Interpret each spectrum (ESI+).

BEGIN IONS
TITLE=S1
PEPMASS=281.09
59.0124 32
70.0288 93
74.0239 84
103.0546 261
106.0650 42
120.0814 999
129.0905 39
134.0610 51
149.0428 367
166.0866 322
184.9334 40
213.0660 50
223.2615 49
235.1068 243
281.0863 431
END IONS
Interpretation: Small ions: 166.0866 C9H12NO2+, 103.0546 C8H7+, 74.0239 C2H4NO2+, 70.0288 C3H4NO+. No formula scored well. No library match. Elutes at 9.8 min.

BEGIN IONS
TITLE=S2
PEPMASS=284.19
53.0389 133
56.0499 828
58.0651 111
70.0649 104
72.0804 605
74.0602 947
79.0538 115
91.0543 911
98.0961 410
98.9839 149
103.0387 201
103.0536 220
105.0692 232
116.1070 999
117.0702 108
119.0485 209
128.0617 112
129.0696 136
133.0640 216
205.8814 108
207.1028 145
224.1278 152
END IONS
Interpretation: Small ions: 98.0961 C6H12N+, 91.0543 C7H7+, 79.0538 C6H7+, 74.0602 C3H8NO+, 72.0804 C4H10N+, 70.0649 C4H8N+, 58.0651 C3H8N+, 56.0499 C3H6N+, 53.0389 C4H5+. No formula scored well. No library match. Elutes at 9.9 min.

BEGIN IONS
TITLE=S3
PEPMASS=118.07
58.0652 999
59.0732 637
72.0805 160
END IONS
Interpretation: Small ions: 72.0805 C4H10N+, 58.0652 C3H8N+. No formula scored well. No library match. Elutes at 10.0 min.

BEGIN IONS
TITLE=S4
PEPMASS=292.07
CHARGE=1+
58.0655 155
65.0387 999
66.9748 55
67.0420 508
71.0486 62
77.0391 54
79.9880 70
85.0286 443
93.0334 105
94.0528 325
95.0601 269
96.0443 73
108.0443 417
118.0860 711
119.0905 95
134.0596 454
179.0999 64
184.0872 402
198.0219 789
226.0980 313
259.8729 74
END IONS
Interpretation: Small ions: 134.0596 C8H8NO+, 118.0860 C5H12NO2+, 108.0443 C6H6NO+, 96.0443 C5H6NO+, 95.0601 C5H7N2+, 93.0334 C6H5O+, 85.0286 C4H5O2+, 65.0387 C5H5+, 58.0655 C3H8N+. No formula scored well. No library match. Elutes at 10.0 min.

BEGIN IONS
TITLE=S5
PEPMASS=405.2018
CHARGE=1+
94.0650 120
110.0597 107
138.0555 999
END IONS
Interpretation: Small ions: 110.0597 C6H8NO+, 94.0650 C6H8N+. No formula scored well. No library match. Elutes at 10.1 min.

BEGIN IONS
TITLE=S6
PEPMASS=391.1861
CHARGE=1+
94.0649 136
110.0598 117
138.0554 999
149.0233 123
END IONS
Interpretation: Small ions: 138.0554 C7H8NO2+, 110.0598 C6H8NO+, 94.0649 C6H8N+. No formula scored well. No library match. Elutes at 10.2 min.

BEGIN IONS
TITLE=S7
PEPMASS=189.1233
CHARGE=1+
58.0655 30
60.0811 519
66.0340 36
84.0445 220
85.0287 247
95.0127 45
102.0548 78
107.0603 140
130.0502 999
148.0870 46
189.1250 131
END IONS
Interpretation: Small ions: 130.0502 C5H8NO3+, 102.0548 C4H8NO2+, 85.0287 C4H5O2+, 84.0445 C4H6NO+, 60.0811 C3H10N+. No formula scored well. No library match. Elutes at 10.3 min.

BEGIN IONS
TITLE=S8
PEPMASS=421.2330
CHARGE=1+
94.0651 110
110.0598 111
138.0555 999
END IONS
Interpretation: Small ions: 110.0598 C6H8NO+, 94.0651 C6H8N+. No formula scored well. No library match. Elutes at 10.3 min.

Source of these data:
Sample origin: Homo sapiens
MS platform: Q Exactive
Clinical group: resistant hypertension patients
Extract: chloroform/methanol/water (1:3:1)
Smoking: ExSmoker
Method: pHILIC, Q Exactive, positive mode MS/MS
Material: urine
Study: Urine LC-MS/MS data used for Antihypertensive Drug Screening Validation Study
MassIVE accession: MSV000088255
